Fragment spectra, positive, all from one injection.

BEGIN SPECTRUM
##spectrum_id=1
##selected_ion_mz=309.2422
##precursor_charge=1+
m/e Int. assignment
71.0857 469 C5H11+
99.0805 726 C6H11O+
135.1168 163 C10H15+
151.1119 417 C10H15O+
161.1326 274 C12H17+
163.1118 160 C11H15O+
179.1433 268 C12H19O+
241.1950 146 C18H25+
277.2165 1000 C18H29O2+
309.2424 195 precursor
END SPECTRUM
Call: Probably FA 18:3;O methyl ester, C19H32O3, as [M+H]+. tR 24.0 min.

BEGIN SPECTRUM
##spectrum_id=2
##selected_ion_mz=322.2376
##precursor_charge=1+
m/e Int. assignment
89.8644 63
126.0549 159 C6H8NO2+
139.0229 68
162.1599 70
165.1278 65 C11H17O+
175.1991 70
194.1535 104 C12H20NO+
219.9840 136
222.1490 1000 C13H20NO2+
322.2364 147 precursor
END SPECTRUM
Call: Ion C19H32NO3+, likely [M+H]+ of C19H31NO3; structure open. tR 24.0 min.

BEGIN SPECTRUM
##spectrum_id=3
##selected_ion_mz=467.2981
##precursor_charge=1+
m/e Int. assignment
120.9505 27
262.0207 22
331.2725 23
339.2889 26 C21H39O3+
369.1396 23
421.2926 534 C23H42NaO5+
467.2985 1000 precursor
END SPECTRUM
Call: Best ion formula, uncertain: C24H44NaO7+. tR 24.4 min.

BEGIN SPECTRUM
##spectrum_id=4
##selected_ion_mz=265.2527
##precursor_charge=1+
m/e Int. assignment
69.0700 114 C5H9+
81.0699 154 C6H9+
95.0857 225 C7H11+
97.1013 120 C7H13+
109.1014 135 C8H13+
121.1012 131
135.1169 172 C10H15+
216.9056 178
247.2428 272 C18H31+
265.2531 1000 precursor
END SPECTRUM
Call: Ion C18H33O+, likely [M+H-H2O]+ of C18H34O2; structure open. Likely class: Fatty Acyls. tR 24.6 min.

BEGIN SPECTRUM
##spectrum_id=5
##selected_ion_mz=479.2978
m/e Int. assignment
54.0803 24
54.0822 24
200.0628 29
208.0304 28
217.0836 125 C11H14NaO3+
228.2134 29
284.2796 33
321.2405 182 C18H34NaO3+
419.2769 285 C23H40NaO5+
479.2984 1000 precursor
END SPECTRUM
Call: Ion C25H44NaO7+, likely [M+Na]+ of C25H44O7; structure open. This scan alone may not settle the call. tR 24.7 min.

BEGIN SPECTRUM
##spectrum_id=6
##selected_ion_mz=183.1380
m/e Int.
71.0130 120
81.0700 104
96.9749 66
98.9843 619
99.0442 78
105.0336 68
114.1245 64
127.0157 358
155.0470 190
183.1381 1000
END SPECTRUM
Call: Best ion formula, uncertain: C11H19O2+. This spectrum alone may not be enough to confirm it. tR 24.7 min.

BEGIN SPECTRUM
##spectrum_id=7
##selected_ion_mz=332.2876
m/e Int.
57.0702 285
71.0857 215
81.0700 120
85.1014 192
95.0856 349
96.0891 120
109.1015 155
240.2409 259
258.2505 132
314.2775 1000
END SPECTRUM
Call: Mass differences fit H2O to 314.2775. Low-mass fragments fit 109.1015 C8H13+, 95.0856 C7H11+, 85.1014 C6H13+, 81.0700 C6H9+, 71.0857 C5H11+, 57.0702 C4H9+. tR 24.7 min.

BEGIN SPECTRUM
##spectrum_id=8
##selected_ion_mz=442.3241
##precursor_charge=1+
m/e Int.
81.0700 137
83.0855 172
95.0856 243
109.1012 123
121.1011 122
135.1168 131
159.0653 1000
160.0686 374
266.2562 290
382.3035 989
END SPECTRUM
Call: Mass differences fit C2H4O2 to 382.3035. Low-mass fragments fit 159.0653 C7H11O4+, 135.1168 C10H15+, 109.1012 C8H13+, 95.0856 C7H11+, 83.0855 C6H11+, 81.0700 C6H9+. tR 24.9 min.

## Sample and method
Source given for the study: environmental samples
Preparation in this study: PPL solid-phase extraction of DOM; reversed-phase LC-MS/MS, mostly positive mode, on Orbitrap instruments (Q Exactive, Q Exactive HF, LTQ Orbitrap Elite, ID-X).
Material: algae extract
Extract: PPL solid-phase extraction
Method: laboratory 24
Dataset: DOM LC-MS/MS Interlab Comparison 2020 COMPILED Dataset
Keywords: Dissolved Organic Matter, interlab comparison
